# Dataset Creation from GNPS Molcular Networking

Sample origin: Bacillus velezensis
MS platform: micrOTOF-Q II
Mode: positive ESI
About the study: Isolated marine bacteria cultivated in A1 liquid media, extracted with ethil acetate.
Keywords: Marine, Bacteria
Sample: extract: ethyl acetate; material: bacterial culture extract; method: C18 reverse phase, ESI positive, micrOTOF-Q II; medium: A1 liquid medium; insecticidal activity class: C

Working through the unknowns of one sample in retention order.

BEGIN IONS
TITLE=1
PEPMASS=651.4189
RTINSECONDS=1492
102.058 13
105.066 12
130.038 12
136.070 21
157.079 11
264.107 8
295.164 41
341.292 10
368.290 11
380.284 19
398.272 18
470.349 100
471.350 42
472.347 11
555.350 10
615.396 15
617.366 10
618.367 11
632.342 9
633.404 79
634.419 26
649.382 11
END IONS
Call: Precursor loses H2O to 633.404, 2 H2O to 615.396.

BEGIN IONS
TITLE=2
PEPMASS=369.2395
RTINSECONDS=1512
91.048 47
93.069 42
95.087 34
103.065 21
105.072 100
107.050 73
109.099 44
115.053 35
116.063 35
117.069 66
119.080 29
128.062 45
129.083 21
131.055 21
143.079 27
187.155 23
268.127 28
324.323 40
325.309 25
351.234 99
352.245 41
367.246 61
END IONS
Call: By mass alone: 119.080 C4H11N2O2+.

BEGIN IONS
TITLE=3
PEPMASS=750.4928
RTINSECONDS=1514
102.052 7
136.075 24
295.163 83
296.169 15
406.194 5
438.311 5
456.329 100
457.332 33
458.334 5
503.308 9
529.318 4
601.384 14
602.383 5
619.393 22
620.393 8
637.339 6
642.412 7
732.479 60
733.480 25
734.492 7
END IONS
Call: Precursor loses H2O to 732.479. Formula candidates: C45H68NO8+ (94% of fragment height). The first would be C45H67NO8 as [M+H]+. Under C45H68NO8+: fragments: 732.479 C45H66NO7+, 620.393 C38H54NO6+, 619.393 C39H55O6+, 602.383 C38H52NO5+, 601.384 C39H53O5+, 529.318 C31H45O7+, 503.308 C33H43O4+, 438.311 C32H40N+, 136.075 C8H10NO+.

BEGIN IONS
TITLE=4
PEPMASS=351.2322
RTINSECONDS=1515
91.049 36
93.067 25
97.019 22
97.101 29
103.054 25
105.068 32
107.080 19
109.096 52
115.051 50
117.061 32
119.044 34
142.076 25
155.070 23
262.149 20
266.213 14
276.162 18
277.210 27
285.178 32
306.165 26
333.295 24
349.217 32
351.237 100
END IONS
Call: By mass alone: 107.080 C3H11N2O2+, 97.101 C7H13+.

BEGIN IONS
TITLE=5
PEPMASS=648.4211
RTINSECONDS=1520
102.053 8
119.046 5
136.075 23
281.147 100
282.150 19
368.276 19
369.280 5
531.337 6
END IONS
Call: By mass alone: 102.053 C4H8NO2+. Formula candidates: C35H58N3O8+ (94% of fragment height).

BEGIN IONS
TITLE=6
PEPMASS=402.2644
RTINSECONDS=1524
91.050 33
97.063 11 C6H9O+
103.053 13 C8H7+
105.066 74
107.053 36
115.051 18
117.071 42 C9H9+
119.053 12
125.086 13
128.060 17
129.066 25
131.084 15 C10H11+
143.085 16 C11H11+
295.221 28
321.214 19
331.199 16
349.213 50 C24H29O2+
350.225 12
367.224 100 C24H31O3+
368.232 16
385.236 60 C24H33O4+
386.233 11 C23H32NO4+
END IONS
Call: Ion C24H36NO4+, likely [M+NH4]+ of C24H32O4; structure open.

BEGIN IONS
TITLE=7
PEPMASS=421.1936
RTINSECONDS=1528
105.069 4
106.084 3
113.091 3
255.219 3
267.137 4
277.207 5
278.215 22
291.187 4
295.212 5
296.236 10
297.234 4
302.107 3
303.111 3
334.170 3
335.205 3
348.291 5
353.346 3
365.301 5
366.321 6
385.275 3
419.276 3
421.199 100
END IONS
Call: By mass alone: 106.084 C4H12NO2+.

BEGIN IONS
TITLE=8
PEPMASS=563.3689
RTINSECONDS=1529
102.052 40
123.041 5 C2H7N2O4+
136.077 10
293.115 5 C19H17O3+
354.298 20 C21H40NO3+
382.292 100 C22H40NO4+
383.295 19
END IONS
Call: Ion formula probably C31H51N2O7+.
Ranked candidates for C31H50N2O7 [M+H]+: CCC(C)CCCCCCCCCCCCC(=O)NC(CCC(=O)O)C(=O)NC(Cc1ccc(O)cc1)C(=O)O (in silico) (0.10); CCCCCCCCCCCCCCCCC(=O)NC(CCC(=O)O)C(=O)NC(Cc1ccc(O)cc1)C(=O)O (in silico) (0.05); none of these (0.85)

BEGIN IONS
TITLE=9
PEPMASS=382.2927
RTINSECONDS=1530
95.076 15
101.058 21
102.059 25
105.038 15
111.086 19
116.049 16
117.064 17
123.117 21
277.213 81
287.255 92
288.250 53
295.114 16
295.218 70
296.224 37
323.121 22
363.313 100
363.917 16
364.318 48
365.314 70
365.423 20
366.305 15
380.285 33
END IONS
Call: By mass alone: 123.117 C9H15+, 117.064 C4H9N2O2+.

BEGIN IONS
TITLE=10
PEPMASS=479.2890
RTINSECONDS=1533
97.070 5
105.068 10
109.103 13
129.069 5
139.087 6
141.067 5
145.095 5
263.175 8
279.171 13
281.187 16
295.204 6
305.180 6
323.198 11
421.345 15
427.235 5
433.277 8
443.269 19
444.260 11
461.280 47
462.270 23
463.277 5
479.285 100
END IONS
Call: Precursor loses 2 H2O to 443.269. By mass alone: 145.095 C6H13N2O2+. Formula candidates: C26H43N2O4S+ (85% of fragment height).

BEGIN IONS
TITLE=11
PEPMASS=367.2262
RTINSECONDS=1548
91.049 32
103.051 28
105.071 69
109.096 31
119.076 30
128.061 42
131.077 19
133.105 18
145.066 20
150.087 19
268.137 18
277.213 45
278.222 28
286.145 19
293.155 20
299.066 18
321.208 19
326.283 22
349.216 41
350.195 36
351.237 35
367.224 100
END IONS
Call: Precursor loses NH3 to 350.195, H2O to 349.216.

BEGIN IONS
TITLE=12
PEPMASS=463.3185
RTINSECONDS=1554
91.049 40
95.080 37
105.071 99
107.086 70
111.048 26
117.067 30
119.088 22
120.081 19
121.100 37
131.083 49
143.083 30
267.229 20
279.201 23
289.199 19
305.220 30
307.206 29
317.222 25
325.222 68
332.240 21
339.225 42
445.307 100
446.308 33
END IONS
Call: Precursor loses H2O to 445.307. By mass alone: 107.086 C8H11+.

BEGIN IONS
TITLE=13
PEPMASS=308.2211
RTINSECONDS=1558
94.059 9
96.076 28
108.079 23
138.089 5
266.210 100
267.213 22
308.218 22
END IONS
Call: Precursor loses C2H2O to 266.210. Formula candidates: C18H30NO3+ (45% of fragment height). The first would be C18H29NO3 as [M+H]+. Under C18H30NO3+: fragments: 266.210 C16H28NO2+, 138.089 C8H12NO+, 108.079 C7H10N+.

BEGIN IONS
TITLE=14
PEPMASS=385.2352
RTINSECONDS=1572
91.048 77
93.063 12
97.034 12
103.050 24
105.066 100
106.063 14
107.082 48
111.041 12 C4H8NaO2+
115.050 21
116.060 18
117.067 43
128.060 36
129.066 12
130.072 13
131.077 16
135.109 18
262.124 11
331.199 20
349.212 41
350.209 20
367.228 42
369.122 18
END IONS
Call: Ion formula probably C22H34NaO4+.

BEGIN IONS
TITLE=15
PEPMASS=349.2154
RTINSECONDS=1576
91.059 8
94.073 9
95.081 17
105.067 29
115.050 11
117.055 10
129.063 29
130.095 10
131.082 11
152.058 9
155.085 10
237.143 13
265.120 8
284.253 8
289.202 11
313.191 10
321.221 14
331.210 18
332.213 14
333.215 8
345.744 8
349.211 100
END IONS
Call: Precursor loses CO to 321.221, 2 H2O to 313.191.

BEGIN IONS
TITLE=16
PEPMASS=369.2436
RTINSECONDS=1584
91.049 31
95.077 8
97.029 5 C5H5O2+
103.053 13 C8H7+
105.068 38 C8H9+
106.069 5
107.071 9
115.052 11 C9H7+
116.060 7
117.069 22 C9H9+
119.074 13
125.089 7
128.063 9
129.069 16 C10H9+
131.079 6
145.104 6
257.189 9 C18H25O+
265.192 5 C20H25+
333.218 8 C24H29O+
351.229 37 C24H31O2+
352.232 14
369.242 100 C24H33O3+ precursor
END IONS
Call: Ion formula probably C24H33O3+.
Ranked candidates for C24H32O3 [M+H]+: CC12CCC3C(CCC4CC(O)CCC43C)C1=CCC2c1ccc(=O)oc1 (0.20); none of these (0.80)

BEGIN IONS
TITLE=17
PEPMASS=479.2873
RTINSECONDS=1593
97.071 4
105.070 4 C8H9+
109.097 6
129.068 3 C10H9+
253.193 3 C19H25+
263.180 4 C20H23+
277.192 3
279.169 6 C15H23N2O3+
281.189 12 C20H25O+
295.200 3 C16H27N2O3+
299.198 5
305.187 6
323.202 5 C22H27O2+
419.267 3 C27H35N2O2+
425.250 3
426.246 5
433.289 5
443.266 15 C29H35N2O2+
444.260 12
461.278 47 C29H37N2O3+
462.276 12
479.287 100 C29H39N2O4+ precursor
END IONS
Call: Ion C29H39N2O4+, likely [M+H]+ of C29H38N2O4; structure open.
Ranked candidates for C29H38N2O4 [M+H]+: Ikarugamycin, CCC1C(C)CC2C1C=CC1C3CC=CC(=O)NCCCC4NC(=O)C(=C(O)C=CC3CC12)C4=O (0.30); pactamide C, CCC1CC2CC3C=CC=CC(=O)NCCCC4NC(=O)C(=C4O)C(=O)C=CC=CCC3C2C1C (0.04); none of these (0.66)

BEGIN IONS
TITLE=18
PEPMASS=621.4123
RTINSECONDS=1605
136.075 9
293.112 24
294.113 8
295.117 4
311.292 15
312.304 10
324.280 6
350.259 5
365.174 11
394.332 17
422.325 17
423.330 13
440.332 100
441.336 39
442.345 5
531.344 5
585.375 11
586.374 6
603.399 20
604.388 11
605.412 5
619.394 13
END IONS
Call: Precursor loses H2O to 603.399. Formula candidates: C34H57N2O8+ (91% of fragment height); C40H53N4O2+ (100% of fragment height). The first would be C34H56N2O8 as [M+H]+. Under C34H57N2O8+: fragments: 604.388 C34H54NO8+, 603.399 C34H55N2O7+, 586.374 C34H52NO7+, 531.344 C30H47N2O6+, 442.345 C32H44N+, 422.325 C25H44NO4+, 394.332 C24H44NO3+, 311.292 C20H39O2+, 294.113 C18H16NO3+, 136.075 C8H10NO+.

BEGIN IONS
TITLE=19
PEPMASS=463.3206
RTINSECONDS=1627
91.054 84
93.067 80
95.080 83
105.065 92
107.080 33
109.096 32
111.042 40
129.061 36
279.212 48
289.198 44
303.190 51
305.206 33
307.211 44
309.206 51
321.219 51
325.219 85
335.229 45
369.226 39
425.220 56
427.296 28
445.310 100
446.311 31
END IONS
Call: Precursor loses H2O to 445.310, 2 H2O to 427.296.

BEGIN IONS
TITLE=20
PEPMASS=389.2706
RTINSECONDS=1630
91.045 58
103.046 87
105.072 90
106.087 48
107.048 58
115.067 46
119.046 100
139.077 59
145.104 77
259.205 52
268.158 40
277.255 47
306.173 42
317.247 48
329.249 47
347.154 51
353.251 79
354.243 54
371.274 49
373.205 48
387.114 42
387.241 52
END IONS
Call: Ion formula probably C24H37O4+. This spectrum alone may not be enough to confirm it. Some main peaks are unassigned, so the spectrum may be mixed.

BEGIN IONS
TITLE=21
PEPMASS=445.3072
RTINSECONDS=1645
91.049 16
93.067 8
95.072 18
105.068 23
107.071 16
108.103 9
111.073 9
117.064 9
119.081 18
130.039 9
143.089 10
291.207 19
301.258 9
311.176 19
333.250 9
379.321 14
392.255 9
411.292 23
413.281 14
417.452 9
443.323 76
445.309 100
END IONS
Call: Precursor loses CH4O to 413.281.

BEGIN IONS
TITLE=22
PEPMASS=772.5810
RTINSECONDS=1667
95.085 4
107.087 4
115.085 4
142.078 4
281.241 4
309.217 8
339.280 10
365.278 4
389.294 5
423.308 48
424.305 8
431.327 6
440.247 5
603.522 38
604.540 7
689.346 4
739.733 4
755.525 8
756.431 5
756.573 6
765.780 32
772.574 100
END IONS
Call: By mass alone: 115.085 C5H11N2O+.
